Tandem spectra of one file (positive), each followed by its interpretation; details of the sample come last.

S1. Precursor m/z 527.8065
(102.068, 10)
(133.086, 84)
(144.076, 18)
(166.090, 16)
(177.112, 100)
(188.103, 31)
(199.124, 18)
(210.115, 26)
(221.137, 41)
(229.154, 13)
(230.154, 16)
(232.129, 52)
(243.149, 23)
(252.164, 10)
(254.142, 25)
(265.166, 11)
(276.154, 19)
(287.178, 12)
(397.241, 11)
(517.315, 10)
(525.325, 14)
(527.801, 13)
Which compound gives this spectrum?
Fragments with one fitting formula: 144.076 C5H10N3O2+. Retention 4.1 min.

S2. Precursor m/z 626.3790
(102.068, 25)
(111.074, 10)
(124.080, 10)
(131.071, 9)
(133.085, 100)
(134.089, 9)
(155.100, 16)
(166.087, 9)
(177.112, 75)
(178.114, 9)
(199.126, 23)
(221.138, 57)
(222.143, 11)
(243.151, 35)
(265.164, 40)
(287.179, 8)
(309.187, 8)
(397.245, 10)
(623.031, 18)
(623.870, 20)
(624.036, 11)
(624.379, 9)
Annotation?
Fragments with one fitting formula: 166.087 C9H12NO2+. Retention 4.2 min.

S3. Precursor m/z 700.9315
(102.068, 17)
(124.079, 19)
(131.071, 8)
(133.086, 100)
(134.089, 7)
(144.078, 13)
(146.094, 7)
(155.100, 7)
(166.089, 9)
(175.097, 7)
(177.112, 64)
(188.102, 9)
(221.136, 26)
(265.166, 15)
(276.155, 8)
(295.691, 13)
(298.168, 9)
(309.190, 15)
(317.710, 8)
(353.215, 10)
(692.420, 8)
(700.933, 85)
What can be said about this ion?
Fragments with one fitting formula: 133.086 C6H13O3+, 131.071 C6H11O3+. Possible markers: 133.086 (polyethylene glycol unit). Retention 4.3 min.

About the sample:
Sample origin: Homo sapiens
Acquired on: maXis
Study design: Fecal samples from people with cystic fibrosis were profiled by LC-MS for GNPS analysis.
Sample: material: feces; clinical group: cystic fibrosis
Dataset: CF Fecal study
